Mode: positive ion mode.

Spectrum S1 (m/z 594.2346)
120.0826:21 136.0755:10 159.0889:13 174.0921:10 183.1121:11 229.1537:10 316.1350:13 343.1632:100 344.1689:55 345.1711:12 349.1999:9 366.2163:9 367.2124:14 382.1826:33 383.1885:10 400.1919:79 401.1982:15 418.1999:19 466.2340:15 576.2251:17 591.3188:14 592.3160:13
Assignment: Mass differences fit H2O to 576.2251, C6H8O6 to 418.1999. Small ions: 136.0755 C8H10NO+. Formula: undetermined. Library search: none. Eluted at 192 s.

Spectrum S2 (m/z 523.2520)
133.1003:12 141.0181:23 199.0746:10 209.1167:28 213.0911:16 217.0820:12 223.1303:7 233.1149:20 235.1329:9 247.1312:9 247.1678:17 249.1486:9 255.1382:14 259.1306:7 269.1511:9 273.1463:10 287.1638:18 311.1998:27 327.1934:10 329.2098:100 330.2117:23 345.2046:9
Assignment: Best ion formula, uncertain: C27H39O10+. Confidence 0.85. Eluted at 193 s.

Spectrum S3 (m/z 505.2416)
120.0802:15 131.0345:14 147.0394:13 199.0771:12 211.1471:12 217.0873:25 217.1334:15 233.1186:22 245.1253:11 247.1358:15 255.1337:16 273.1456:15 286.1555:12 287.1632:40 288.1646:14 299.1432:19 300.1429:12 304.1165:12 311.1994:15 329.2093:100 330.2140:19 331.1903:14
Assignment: Mass differences fit C6H8O6 to 329.2093. Small ions: 120.0802 C8H10N+. Formula: undetermined. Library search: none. Eluted at 193 s.

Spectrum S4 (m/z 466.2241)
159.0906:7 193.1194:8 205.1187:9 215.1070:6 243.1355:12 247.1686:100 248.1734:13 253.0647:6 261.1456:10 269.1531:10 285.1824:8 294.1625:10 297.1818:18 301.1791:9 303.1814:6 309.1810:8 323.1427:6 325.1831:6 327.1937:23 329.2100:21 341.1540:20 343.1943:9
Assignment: Small ions: 159.0906 C10H11N2+. Ranked ion formulas (unconfirmed): C27H33ClN3O2+, score 0.36. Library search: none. Eluted at 197 s.

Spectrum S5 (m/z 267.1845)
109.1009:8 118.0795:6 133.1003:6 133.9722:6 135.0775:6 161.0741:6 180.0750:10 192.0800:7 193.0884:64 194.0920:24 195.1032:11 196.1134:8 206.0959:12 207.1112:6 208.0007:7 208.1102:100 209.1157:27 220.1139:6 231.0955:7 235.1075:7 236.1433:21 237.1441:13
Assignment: Mass differences fit C3H9N to 208.1102. Small ions: 133.1003 C10H13+, 109.1009 C8H13+. Ranked ion formulas (unconfirmed): C18H23N2+, score 0.70. The first would be C18H22N2 as [M+H]+. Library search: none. Eluted at 199 s.

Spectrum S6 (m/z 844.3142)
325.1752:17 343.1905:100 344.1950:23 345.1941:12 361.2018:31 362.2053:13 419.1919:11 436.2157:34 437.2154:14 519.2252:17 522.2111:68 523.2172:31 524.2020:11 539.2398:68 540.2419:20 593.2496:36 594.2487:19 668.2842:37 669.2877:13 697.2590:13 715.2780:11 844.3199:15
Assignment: Mass differences fit C6H8O6 to 668.2842. Formula: undetermined. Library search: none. Eluted at 200 s.

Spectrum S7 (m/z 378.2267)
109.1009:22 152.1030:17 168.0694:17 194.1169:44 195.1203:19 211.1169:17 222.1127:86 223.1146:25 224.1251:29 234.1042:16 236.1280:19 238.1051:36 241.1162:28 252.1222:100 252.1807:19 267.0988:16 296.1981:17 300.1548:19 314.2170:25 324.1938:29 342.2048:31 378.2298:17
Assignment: Mass differences fit 2 H2O to 342.2048, 3 H2O to 324.1938. Ion C21H32NO5+, likely [M+H]+ of C21H31NO5; structure open. Confidence 0.79. Eluted at 200 s.

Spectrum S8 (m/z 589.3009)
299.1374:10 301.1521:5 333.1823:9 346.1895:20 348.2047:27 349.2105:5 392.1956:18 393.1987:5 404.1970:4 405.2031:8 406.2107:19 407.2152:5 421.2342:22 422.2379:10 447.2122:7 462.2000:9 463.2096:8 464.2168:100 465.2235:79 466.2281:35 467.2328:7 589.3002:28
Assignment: Ion C33H41N4O6+, likely [M+H]+ of C33H40N4O6; structure open. Class: Tetrapyrroles and derivatives. Confidence 0.87. Eluted at 201 s.
Chance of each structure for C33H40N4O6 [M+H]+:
- 0.13 CC=C1C(=CC2=NC(=Cc3[nH]c(CC4NC(=O)C(CC)=C4C)c(C)c3CCC(=O)O)C(CCC(=O)O)=C2C)NC(=O)C1C (in silico)
- 0.87 none of these

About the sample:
Organism: Homo sapiens
Mass spectrometer: maXis
Preparation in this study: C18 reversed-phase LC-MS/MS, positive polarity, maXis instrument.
Material: stool
Clinical group: inflammatory bowel disease
Method: C18 LC-MS/MS, positive mode, maXis
Dataset: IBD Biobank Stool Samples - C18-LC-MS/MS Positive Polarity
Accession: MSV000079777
